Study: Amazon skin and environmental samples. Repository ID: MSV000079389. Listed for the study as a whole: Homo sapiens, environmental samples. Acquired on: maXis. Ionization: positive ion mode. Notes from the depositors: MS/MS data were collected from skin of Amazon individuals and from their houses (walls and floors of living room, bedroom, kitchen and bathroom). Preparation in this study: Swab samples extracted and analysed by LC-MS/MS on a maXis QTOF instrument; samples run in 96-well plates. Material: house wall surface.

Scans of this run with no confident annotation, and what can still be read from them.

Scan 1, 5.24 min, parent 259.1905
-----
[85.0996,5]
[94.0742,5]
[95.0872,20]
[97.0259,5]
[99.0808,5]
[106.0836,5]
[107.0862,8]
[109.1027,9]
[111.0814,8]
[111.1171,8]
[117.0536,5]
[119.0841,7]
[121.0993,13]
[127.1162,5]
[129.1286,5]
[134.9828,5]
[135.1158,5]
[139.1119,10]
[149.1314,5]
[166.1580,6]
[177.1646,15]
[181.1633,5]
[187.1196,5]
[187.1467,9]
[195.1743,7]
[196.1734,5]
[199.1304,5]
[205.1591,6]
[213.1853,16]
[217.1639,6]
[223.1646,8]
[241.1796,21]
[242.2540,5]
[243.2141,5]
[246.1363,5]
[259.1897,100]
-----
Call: The ion is C14H27O4+. A better scan would help confirm this.

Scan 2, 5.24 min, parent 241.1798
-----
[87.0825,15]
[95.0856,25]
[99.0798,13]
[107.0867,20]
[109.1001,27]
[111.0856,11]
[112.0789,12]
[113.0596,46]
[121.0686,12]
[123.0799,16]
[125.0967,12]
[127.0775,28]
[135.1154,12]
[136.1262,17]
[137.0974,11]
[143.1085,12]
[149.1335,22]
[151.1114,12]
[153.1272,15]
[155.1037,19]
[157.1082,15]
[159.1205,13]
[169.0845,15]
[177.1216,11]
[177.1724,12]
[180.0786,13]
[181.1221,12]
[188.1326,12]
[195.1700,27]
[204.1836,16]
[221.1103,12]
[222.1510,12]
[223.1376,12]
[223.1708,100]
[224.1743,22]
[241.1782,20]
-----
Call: The ion is C14H25O3+.

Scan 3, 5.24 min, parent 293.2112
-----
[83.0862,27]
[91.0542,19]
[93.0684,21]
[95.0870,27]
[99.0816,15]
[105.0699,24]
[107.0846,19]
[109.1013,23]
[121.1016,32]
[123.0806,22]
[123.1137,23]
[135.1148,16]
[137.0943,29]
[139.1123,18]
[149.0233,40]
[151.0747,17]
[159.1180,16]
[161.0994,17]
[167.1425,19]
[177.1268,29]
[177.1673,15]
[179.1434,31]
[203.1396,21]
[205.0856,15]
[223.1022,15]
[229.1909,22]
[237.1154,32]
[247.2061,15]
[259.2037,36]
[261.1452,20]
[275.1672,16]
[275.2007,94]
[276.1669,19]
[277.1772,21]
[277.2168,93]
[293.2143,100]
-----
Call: Tentative formulas, best first: C18H29O3+ 0.92. Assuming C18H29O3+: assigned ions: 275.2007 C18H27O2+, 247.2061 C17H27O+, 179.1434 C12H19O+, 177.1268 C12H17O+, 167.1425 C11H19O+, 151.0747 C9H11O2+, 139.1123 C9H15O+, 123.0806 C8H11O+, 121.1016 C9H13+, 109.1013 C8H13+, 107.0846 C8H11+, 105.0699 C8H9+, 91.0542 C7H7+, 83.0862 C6H11+. Losses from the precursor: H2O to 275.2007, CH2O2 to 247.2061.

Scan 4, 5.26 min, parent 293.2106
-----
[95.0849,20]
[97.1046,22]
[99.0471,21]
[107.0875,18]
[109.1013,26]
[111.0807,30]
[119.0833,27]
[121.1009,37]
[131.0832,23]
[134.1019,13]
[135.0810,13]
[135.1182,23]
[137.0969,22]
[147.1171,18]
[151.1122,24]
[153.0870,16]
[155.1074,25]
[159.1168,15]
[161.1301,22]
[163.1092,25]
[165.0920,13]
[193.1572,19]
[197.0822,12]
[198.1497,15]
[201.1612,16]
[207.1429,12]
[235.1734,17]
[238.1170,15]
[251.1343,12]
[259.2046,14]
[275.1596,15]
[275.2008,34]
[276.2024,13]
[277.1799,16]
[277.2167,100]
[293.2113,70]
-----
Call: The ion is C18H29O3+.

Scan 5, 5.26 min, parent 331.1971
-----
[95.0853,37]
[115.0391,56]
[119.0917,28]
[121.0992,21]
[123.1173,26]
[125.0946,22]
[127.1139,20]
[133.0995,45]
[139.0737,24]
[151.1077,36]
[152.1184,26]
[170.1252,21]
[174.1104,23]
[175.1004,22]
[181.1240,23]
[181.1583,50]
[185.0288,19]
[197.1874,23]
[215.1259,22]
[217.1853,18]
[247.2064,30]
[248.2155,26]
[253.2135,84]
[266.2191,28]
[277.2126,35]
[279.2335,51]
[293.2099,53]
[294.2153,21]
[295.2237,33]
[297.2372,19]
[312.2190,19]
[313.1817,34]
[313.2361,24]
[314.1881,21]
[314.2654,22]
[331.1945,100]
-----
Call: Low-mass fragments fit 151.1077 C5H15N2O3+, 123.1173 C9H15+, 115.0391 C5H7O3+, 95.0853 C7H11+.

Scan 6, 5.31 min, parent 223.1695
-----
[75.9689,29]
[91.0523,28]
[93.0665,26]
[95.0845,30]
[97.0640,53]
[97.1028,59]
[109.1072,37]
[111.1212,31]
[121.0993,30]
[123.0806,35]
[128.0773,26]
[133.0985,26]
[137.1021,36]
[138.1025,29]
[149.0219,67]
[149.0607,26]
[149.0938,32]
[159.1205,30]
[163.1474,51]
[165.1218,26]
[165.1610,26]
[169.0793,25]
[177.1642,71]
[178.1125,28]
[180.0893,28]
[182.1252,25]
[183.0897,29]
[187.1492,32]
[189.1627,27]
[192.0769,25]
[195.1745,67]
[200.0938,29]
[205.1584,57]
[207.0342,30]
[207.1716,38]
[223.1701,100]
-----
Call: The ion is C14H23O2+. Much of the strong signal is not assigned to this ion.

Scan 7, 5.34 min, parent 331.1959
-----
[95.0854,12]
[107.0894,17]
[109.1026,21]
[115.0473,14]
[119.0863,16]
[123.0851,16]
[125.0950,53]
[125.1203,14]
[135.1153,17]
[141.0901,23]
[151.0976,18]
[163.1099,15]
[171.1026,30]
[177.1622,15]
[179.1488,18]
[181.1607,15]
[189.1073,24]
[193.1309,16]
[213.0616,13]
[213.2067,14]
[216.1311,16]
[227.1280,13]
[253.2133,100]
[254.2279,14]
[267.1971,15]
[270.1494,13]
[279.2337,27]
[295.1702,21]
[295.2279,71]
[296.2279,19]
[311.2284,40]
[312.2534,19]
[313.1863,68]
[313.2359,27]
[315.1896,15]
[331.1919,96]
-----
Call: Losses from the precursor: H2O to 313.1863. Low-mass fragments fit 119.0863 C9H11+, 95.0854 C7H11+.

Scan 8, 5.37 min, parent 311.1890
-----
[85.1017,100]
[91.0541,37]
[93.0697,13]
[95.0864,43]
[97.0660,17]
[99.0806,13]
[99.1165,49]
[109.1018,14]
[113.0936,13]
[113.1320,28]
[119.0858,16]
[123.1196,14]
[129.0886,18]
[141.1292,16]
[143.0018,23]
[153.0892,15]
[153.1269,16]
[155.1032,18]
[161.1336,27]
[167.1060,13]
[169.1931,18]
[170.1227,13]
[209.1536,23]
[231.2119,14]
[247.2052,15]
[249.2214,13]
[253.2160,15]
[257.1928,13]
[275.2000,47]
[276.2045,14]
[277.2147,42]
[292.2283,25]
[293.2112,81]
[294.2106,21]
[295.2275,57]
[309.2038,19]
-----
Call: Low-mass fragments fit 119.0858 C9H11+, 113.1320 C8H17+, 109.1018 C8H13+, 99.1165 C7H15+, 95.0864 C7H11+, 93.0697 C7H9+, 91.0541 C7H7+, 85.1017 C6H13+.

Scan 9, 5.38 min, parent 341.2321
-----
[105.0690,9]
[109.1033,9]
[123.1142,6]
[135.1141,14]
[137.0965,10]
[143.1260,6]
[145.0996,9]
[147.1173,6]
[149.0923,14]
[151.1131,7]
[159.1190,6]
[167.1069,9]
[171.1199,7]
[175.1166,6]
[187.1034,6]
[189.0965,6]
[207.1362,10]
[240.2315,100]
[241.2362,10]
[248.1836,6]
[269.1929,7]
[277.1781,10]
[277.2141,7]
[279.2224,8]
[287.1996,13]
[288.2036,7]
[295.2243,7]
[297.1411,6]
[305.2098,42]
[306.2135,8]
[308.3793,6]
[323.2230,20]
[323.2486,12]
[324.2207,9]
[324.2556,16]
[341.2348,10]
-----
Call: Ion formula probably C19H33O5+. Much of the strong signal is not assigned to this ion.

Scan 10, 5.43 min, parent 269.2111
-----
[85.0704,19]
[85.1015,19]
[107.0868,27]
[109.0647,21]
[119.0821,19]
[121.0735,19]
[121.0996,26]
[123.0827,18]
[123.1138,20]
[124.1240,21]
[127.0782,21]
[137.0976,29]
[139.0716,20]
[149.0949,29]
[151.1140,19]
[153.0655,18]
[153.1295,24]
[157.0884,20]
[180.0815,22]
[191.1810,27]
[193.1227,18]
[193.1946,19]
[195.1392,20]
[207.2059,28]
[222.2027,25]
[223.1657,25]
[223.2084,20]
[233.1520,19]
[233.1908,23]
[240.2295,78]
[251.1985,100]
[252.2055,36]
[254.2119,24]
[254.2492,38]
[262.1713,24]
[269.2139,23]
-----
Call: Ion formula probably C16H29O3+. A better scan would help confirm this. Much of the strong signal is not assigned to this ion.

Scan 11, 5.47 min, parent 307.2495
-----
[83.0872,1]
[89.0599,37] (C4H9O2+)
[89.0804,1]
[90.0640,3]
[91.0740,2]
[95.0817,1]
[107.0701,9] (C4H11O3+)
[111.1145,1]
[113.0607,1]
[113.1320,7] (C8H17+)
[114.1354,1]
[115.0770,2]
[119.0880,1]
[121.0619,2]
[133.0863,36] (C6H13O3+)
[134.0900,4]
[135.0834,1]
[151.0954,4]
[152.1019,2]
[157.1586,6] (C10H21O+)
[158.1633,1]
[177.1113,12] (C8H17O4+)
[178.1161,2]
[193.1229,1]
[195.1235,41] (C8H19O5+)
[196.1258,2]
[197.1340,1]
[201.1856,9] (C12H25O2+)
[219.1919,2]
[245.2123,3] (C14H29O3+ (loss of C2H6O2))
[263.2212,2] (C14H31O4+ (loss of C2H4O))
[273.1854,1]
[290.2120,1]
[291.1965,6]
[292.2262,1]
[307.2493,100] (C16H35O5+ precursor)
-----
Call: Tentatively CCCCCCCCOCCOCCOCCOCCO (C16H34O5, [M+H]+). Likely class: Organooxygen compounds.
Ranked candidates for C16H34O5 [M+H]+: 57% CCCCCCCCOCCOCCOCCOCCO; 43% something else

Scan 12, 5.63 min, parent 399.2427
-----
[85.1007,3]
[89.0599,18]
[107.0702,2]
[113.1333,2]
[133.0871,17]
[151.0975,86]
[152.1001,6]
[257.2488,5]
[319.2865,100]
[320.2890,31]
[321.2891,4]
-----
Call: The ion is C18H39O7S+. Another ion of the same compound would help confirm this.

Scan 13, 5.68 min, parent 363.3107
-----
[85.0997,5]
[86.0947,3]
[89.0595,34]
[99.1202,6]
[107.0705,12] (C4H11O3+)
[113.1334,4] (C8H17+)
[131.0622,3]
[133.0863,34]
[135.1007,3] (C6H15O3+)
[143.1141,3]
[145.1164,3]
[151.0973,12] (C6H15O4+)
[151.1167,3]
[169.1193,3]
[169.1941,5] (C12H25+)
[171.1173,4]
[177.1126,15]
[192.1404,4]
[195.1239,52] (C8H19O5+)
[196.1255,11]
[199.1727,3]
[202.1586,5]
[213.1145,3]
[213.2149,9]
[221.1400,4]
[257.2483,8] (C16H33O2+)
[301.2704,4]
[305.2315,3] (C16H33O5+ (loss of C4H10))
[318.2508,4]
[319.2877,5]
[329.2160,3]
[343.2500,8]
[345.2074,5]
[347.2565,6]
[361.2730,4]
[363.3100,100] (C20H43O5+ precursor)
-----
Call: Tentatively 3,6,9,12-Tetraoxatetracosan-1-ol, CCCCCCCCCCCCOCCOCCOCCOCCO or a related isomer (C20H42O5, [M+H]+). Likely class: Organooxygen compounds.
Ranked candidates for C20H42O5 [M+H]+: 39% 3,6,9,12-Tetraoxatetracosan-1-ol, CCCCCCCCCCCCOCCOCCOCCOCCO; 61% something else

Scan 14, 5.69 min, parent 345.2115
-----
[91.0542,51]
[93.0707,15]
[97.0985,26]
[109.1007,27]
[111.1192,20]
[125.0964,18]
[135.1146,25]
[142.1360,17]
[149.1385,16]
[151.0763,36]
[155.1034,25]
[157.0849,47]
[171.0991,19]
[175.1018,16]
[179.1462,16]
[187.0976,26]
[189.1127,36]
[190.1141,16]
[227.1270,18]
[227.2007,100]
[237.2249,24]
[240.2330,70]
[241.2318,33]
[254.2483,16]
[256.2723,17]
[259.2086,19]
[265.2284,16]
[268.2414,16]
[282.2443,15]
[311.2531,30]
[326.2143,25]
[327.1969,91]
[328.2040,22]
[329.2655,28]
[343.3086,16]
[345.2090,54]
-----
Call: Low-mass fragments fit 125.0964 C8H13O+, 109.1007 C8H13+, 93.0707 C7H9+, 91.0542 C7H7+.

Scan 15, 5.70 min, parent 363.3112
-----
[83.0834,3]
[85.1019,8] (C6H13+)
[87.0446,2] (C4H7O2+)
[89.0594,32]
[90.0641,3]
[97.1037,3]
[99.0456,3]
[99.1152,3]
[107.0700,10] (C4H11O3+)
[125.0971,3] (C8H13O+)
[127.1107,4]
[127.1465,5]
[130.0899,3]
[133.0858,31]
[151.0967,7] (C6H15O4+)
[169.1953,3] (C12H25+)
[170.2002,4]
[177.1129,14]
[195.1234,42] (C8H19O5+)
[196.1277,7]
[197.1259,4]
[201.1468,5]
[202.1531,4]
[213.2198,3]
[239.1499,7]
[257.2454,8]
[258.2542,4]
[301.2711,5]
[303.2412,4]
[319.2842,4] (C18H39O4+ (loss of C2H4O))
[343.2509,6]
[344.2612,3]
[345.2432,3]
[347.1631,3]
[347.2569,5]
[363.3119,100]
-----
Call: Tentatively 3,6,9,12-Tetraoxatetracosan-1-ol, CCCCCCCCCCCCOCCOCCOCCOCCO or a related isomer (C20H42O5, [M+H]+). Likely class: Organooxygen compounds.
Ranked candidates for C20H42O5 [M+H]+: 39% 3,6,9,12-Tetraoxatetracosan-1-ol, CCCCCCCCCCCCOCCOCCOCCOCCO; 61% something else

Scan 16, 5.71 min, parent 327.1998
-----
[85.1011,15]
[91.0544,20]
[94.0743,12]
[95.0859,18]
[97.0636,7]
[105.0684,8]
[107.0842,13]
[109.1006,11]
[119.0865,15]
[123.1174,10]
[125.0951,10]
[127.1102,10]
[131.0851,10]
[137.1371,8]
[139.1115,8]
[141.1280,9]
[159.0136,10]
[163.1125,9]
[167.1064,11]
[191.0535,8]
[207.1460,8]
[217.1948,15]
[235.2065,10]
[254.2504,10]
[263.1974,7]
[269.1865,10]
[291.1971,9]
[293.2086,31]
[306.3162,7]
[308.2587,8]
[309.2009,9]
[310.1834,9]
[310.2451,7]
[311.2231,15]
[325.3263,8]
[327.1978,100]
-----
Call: Ion formula probably C18H31O3S+.
